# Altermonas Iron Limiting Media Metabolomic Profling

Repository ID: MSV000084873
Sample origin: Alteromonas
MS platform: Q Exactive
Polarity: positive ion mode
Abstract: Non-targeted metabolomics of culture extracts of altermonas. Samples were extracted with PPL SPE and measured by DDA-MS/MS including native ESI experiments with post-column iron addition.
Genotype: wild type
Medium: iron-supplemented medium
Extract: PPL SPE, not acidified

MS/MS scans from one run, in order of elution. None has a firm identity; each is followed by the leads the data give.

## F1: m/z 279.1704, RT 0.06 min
LARGE, above 50% of base peak:
86.0970 [C5H12N+]; 120.0811 [C8H10N+]
SMALL, below 15%:
101.0715; 103.0549; 132.1023; 150.0910; 166.0863 [C9H12NO2+]; 215.1391; 233.1651; 279.1701 [C15H23N2O3+ (precursor)]
-> Tentatively H-Phe-Leu-OH, CC(C)CC(NC(=O)C(N)Cc1ccccc1)C(=O)O or a related isomer (C15H22N2O3, [M+H]+). Likely class: Carboxylic acids and derivatives. Estimated probability 0.54.

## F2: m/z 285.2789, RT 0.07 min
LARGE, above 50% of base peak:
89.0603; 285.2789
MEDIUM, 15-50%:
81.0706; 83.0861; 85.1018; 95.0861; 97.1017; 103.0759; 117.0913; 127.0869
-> Low-mass fragments fit 117.0913 C6H13O2+, 103.0759 C5H11O2+, 97.1017 C7H13+, 89.0603 C4H9O2+, 85.1018 C6H13+, 83.0861 C6H11+, 81.0706 C6H9+. Often a marker: 89.0603 (polyethylene glycol unit); isomers are possible. No confident formula. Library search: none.

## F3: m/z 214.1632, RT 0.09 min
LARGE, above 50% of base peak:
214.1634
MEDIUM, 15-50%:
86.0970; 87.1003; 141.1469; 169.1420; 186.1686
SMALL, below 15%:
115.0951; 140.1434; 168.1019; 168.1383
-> Losses from the precursor: CO to 186.1686, CH3NO to 169.1420. Low-mass fragments fit 140.1434 C9H18N+, 86.0970 C5H12N+. Often a marker: 86.0970 (leucine or isoleucine immonium); isomers are possible. No confident formula. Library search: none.

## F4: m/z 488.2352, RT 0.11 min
LARGE, above 50% of base peak:
86.0606 [C4H8NO+]; 318.1296 [C12H20N3O7+]
MEDIUM, 15-50%:
143.0816 [C6H11N2O2+]; 171.0764 [C7H11N2O3+]
SMALL, below 15%:
86.0969 [C5H12N+]; 143.1180 [C7H15N2O+]; 148.0606; 187.0719; 189.0872 [C7H13N2O4+]; 205.0817 [C7H13N2O5+]
-> Tentatively CC(C)CC(NC(=O)CN)C(=O)N1CC(O)CC1C(=O)NCC(=O)NC(CCC(=O)O)C(=O)O or a related isomer (C20H33N5O9, [M+H]+). Estimated probability 0.52.
Ranked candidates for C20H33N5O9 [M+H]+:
  41% CC(C)CC(NC(=O)CN)C(=O)N1CC(O)CC1C(=O)NCC(=O)NC(CCC(=O)O)C(=O)O
  4% CCC(C)C(NC(=O)CN)C(=O)N1CC(O)CC1C(=O)NCC(=O)NC(CCC(=O)O)C(=O)O (in silico)
  55% other

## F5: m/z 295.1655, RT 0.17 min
LARGE, above 50% of base peak:
86.0970 [C5H12N+]; 136.0758 [C8H10NO+]
SMALL, below 15%:
91.0546 [C7H7+]; 119.0495 [C8H7O+]; 120.0811 [C8H10N+]; 132.1021; 166.0863 [C9H12NO2+]; 182.0816 [C9H12NO3+]; 231.1127 [C13H15N2O2+ loss of C2H8O2]; 295.1664 [C15H23N2O4+ (precursor)]
-> [M+H]+ of C15H22N2O4; probably Ile-Tyr, CCC(C)C(N)C(=O)NC(Cc1ccc(O)cc1)C(=O)O or a near isomer. Likely class: Carboxylic acids and derivatives. Estimated probability 0.75.
Ranked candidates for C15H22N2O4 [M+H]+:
  30% H-Leu-Tyr-OH, CC(C)CC(N)C(=O)NC(Cc1ccc(O)cc1)C(=O)O
  6% Ile-Tyr, CCC(C)C(N)C(=O)NC(Cc1ccc(O)cc1)C(=O)O
  6% H-Tyr-Leu-OH, CC(C)CC(NC(=O)C(N)Cc1ccc(O)cc1)C(=O)O
  58% other

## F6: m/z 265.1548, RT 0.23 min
LARGE, above 50% of base peak:
120.0811 [C8H10N+]
SMALL, below 15%:
103.0549; 118.0866; 166.0864 [C9H12NO2+ loss of C5H9NO]; 219.1492; 265.1552 [C14H21N2O3+ (precursor)]
-> [M+H]+ of C14H20N2O3; probably Phenylalanylvaline, CC(C)C(NC(=O)C(N)Cc1ccccc1)C(=O)O or a near isomer. Likely class: Carboxylic acids and derivatives. Estimated probability 0.76.
Ranked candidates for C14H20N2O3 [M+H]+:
  40% Phenylalanylvaline, CC(C)C(NC(=O)C(N)Cc1ccccc1)C(=O)O
  60% other

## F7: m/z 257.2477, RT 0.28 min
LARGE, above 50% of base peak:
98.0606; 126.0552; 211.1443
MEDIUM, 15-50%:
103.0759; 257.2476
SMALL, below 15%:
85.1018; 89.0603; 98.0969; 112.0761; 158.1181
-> Tentative composition C16H33O2+. Some main peaks are unassigned, so the spectrum may be mixed.

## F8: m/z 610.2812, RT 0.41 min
LARGE, above 50% of base peak:
127.0868 [C6H11N2O+]; 155.0816 [C7H11N2O2+]; 189.0871 [C7H13N2O4+]; 286.1398; 610.2820 [C26H40N7O10+ (precursor)]
MEDIUM, 15-50%:
86.0606 [C4H8NO+]; 171.0765 [C7H11N2O3+]; 229.1185 [C10H17N2O4+]
SMALL, below 15%:
268.1290 [C12H18N3O4+]; 456.2081 [C19H30N5O8+]
-> Tentatively NCC(=O)N1CCCC1C(=O)N1CC(O)CC1C(=O)NCC(=O)N1CCCC1C(=O)N1CC(O)CC1C(=O)NCC(=O)O or a related isomer (C26H39N7O10, [M+H]+). Estimated probability 0.62.
Ranked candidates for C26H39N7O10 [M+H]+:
  62% NCC(=O)N1CCCC1C(=O)N1CC(O)CC1C(=O)NCC(=O)N1CCCC1C(=O)N1CC(O)CC1C(=O)NCC(=O)O
  38% other
